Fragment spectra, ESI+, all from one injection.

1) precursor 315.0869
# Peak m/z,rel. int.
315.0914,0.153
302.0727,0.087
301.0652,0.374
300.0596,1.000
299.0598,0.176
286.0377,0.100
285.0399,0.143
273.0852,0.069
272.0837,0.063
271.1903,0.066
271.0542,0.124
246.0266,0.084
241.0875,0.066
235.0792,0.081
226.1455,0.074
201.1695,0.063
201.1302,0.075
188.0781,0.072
Likely formula C17H14O6 ([M+H]+, ion C17H15O6+). Some main peaks are unassigned, so the spectrum may be mixed. It comes off at 5.5 min.

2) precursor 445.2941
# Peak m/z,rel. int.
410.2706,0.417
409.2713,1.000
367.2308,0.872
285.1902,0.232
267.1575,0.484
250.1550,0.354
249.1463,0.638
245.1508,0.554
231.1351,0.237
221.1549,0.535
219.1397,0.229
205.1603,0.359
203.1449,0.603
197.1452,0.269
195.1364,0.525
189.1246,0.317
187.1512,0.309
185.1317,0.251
Ion formula C27H41O5+; adduct and structure open. It comes off at 5.0 min.

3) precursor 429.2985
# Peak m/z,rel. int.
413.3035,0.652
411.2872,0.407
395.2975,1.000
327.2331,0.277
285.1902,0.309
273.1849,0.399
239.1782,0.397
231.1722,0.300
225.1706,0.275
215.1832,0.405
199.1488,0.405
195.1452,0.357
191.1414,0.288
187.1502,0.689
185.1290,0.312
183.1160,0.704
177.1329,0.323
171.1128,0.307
Ion formula probably C27H41O4+. Some main peaks are unassigned, so the spectrum may be mixed. It comes off at 4.7 min.

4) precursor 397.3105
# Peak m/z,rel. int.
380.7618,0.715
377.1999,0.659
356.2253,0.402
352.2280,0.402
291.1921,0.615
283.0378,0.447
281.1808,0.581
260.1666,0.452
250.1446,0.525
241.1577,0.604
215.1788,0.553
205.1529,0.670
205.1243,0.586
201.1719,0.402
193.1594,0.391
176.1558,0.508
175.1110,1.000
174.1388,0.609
Ion formula probably C27H41O2+. Some main peaks are unassigned, so the spectrum may be mixed. It comes off at 7.6 min.

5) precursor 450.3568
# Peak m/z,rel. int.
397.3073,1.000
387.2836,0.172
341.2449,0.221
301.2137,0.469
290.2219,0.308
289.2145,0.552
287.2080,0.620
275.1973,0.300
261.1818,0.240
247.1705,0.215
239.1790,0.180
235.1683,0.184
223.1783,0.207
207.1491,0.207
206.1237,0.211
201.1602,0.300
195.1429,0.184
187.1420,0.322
Ion formula probably C27H48NO4+. Some main peaks are unassigned, so the spectrum may be mixed. It comes off at 6.6 min.

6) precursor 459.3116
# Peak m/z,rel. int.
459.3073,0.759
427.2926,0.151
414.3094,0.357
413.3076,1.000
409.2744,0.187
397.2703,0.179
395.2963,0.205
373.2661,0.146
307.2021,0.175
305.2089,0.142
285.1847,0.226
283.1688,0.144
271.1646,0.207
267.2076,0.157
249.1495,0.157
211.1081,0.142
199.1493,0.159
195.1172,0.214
Ion formula probably C28H43O5+. This scan alone may not settle the call. It comes off at 4.8 min.

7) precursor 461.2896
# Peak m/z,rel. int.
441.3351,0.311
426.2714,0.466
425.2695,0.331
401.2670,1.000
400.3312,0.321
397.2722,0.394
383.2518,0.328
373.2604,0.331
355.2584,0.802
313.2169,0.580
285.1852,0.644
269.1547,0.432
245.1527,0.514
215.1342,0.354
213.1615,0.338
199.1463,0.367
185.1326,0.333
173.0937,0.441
Ion formula C27H41O6+; adduct and structure open. It comes off at 4.7 min.

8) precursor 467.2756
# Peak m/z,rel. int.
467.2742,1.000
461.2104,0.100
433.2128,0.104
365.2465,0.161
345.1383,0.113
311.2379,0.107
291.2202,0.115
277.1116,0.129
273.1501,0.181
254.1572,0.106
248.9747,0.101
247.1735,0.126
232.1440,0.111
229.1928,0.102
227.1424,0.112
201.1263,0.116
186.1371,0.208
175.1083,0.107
Ion formula probably C27H40NaO5+. Another ion of the same compound would help confirm this. It comes off at 5.0 min.

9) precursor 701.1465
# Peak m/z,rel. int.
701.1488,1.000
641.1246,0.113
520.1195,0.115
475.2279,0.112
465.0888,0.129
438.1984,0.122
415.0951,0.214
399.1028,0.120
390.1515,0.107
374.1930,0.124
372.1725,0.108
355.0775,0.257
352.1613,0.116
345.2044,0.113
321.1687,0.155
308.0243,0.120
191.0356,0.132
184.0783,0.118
Ion formula probably C34H30NaO15+. Another ion of the same compound would help confirm this. It comes off at 5.1 min.

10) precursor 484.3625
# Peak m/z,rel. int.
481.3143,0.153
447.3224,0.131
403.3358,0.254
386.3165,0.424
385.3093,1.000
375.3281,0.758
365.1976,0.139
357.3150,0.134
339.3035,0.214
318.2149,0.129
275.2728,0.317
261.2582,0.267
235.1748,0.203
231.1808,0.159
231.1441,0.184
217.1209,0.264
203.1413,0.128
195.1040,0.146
Ion formula probably C27H50NO6+. It comes off at 7.4 min.

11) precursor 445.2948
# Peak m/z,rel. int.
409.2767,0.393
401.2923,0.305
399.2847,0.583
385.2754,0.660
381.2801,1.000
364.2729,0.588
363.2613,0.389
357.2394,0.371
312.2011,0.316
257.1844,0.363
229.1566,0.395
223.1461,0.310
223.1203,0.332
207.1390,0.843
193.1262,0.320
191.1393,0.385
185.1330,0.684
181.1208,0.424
Ion formula probably C27H41O5+. Another ion of the same compound would help confirm this. It comes off at 5.9 min.

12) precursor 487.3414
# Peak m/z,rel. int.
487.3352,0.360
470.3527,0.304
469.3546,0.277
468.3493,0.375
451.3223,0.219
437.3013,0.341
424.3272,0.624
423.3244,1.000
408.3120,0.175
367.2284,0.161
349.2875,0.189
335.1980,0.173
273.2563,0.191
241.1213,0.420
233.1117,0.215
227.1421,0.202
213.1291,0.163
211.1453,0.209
Ion formula C30H47O5+; adduct and structure open. Some main peaks are unassigned, so the spectrum may be mixed. It comes off at 7.3 min.

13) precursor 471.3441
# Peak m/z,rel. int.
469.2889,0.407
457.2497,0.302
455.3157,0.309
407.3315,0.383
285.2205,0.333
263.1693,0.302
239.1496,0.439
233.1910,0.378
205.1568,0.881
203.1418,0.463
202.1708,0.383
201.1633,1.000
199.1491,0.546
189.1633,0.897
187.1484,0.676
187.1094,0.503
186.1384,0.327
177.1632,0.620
Ion formula probably C30H47O4+. This scan alone may not settle the call. It comes off at 5.8 min.

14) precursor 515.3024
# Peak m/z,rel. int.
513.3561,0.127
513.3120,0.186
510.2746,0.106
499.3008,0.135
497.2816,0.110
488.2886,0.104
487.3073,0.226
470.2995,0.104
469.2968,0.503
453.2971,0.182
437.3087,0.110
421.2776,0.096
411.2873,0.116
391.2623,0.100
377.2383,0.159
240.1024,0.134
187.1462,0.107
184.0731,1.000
Neutral losses: CO to 487.3073, CH2O2 to 469.2968. Formula: undetermined. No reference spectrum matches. It comes off at 6.3 min.

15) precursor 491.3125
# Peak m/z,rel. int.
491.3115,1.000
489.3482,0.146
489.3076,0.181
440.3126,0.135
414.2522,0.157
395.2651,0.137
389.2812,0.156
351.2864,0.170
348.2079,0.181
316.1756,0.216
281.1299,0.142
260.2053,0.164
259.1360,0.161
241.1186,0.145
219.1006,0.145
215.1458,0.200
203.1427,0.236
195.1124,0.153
Ion formula C30H44NaO4+; adduct and structure open. Another ion of the same compound would help confirm this. It comes off at 7.1 min.

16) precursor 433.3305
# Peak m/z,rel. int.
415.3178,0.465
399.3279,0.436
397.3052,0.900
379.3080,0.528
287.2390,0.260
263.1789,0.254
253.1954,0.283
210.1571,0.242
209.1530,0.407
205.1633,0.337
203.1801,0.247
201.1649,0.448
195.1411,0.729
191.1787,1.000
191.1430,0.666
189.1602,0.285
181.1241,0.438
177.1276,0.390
Ion formula C27H45O4+; adduct and structure open. It comes off at 7.5 min.

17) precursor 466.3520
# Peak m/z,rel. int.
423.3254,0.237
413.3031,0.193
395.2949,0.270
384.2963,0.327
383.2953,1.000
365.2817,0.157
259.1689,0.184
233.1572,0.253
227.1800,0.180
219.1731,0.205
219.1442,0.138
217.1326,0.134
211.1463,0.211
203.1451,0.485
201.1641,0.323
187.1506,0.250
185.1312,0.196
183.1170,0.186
Ion formula probably C27H48NO5+. It comes off at 4.9 min.

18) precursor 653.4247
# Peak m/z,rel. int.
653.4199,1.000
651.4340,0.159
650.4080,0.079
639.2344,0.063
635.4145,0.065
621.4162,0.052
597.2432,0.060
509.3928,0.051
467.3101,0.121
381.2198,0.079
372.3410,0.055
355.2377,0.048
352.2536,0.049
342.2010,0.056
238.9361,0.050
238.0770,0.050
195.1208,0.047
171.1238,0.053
Neutral losses: H2O to 635.4145. Formula: undetermined. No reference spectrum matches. It comes off at 7.1 min.

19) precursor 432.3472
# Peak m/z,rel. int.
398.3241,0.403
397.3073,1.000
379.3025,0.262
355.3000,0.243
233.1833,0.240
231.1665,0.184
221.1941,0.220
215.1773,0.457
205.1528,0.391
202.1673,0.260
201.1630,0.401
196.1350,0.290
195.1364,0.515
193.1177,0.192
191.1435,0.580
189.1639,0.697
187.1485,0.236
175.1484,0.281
Ion formula C27H46NO3+; adduct and structure open. It comes off at 7.6 min.

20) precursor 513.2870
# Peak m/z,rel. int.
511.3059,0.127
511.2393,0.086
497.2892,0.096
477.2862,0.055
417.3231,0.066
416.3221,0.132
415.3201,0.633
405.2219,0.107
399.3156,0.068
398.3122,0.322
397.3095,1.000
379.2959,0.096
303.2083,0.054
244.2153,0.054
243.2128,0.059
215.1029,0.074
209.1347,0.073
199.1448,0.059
Ion formula probably C27H45O7S+. This scan alone may not settle the call. It comes off at 4.9 min.

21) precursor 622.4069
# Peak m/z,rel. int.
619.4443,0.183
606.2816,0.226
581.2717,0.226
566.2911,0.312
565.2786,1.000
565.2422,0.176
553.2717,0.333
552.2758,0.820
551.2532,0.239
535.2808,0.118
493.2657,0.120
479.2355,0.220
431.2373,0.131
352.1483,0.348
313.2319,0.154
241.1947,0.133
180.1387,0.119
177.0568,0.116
Formula: undetermined. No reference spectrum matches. It comes off at 7.9 min.

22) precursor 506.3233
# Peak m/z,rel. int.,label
506.3209,0.087,C25H49NO7P+ (precursor)
504.3132,0.078,
503.2534,0.067,
486.3639,0.087,
393.3176,0.073,
337.0992,0.105,
331.1570,0.084,
329.1765,0.079,
269.1618,0.070,
258.1112,0.135,C15H16NO3+
257.1505,0.067,C10H26O5P+
241.1944,0.125,C18H25+
241.1181,0.071,
239.1054,0.067,C16H15O2+
199.0335,0.107,
184.0745,1.000,C12H10NO+
179.1016,0.066,
175.1504,0.100,
Ion formula probably C25H49NO7P+. Estimated probability 0.85. It comes off at 6.1 min.

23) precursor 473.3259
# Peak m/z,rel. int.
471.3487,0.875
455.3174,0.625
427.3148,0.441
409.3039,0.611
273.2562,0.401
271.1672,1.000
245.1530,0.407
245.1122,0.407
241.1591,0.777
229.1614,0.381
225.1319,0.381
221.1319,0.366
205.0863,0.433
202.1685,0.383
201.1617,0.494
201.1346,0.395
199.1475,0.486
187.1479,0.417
Ion formula probably C29H45O5+. Some main peaks are unassigned, so the spectrum may be mixed. It comes off at 5.9 min.

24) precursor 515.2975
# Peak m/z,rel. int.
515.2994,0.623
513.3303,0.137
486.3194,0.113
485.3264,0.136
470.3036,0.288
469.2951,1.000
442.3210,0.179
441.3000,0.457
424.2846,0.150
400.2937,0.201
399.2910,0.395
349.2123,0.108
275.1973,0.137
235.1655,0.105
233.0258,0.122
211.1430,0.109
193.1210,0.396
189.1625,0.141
Ion formula probably C30H43O7+. This scan alone may not settle the call. It comes off at 5.8 min.

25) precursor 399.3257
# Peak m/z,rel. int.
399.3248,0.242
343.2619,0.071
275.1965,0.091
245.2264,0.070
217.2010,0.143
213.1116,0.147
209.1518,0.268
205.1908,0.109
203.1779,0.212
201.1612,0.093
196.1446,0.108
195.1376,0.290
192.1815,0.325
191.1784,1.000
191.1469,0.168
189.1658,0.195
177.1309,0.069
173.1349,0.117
Ion formula probably C27H43O2+. It comes off at 7.2 min.

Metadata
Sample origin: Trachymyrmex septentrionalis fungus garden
Acquired on: maXis
Extract: dichloromethane/methanol
Method: C18 reversed phase, ESI, maXis Q-TOF
Material: fungus garden
Title: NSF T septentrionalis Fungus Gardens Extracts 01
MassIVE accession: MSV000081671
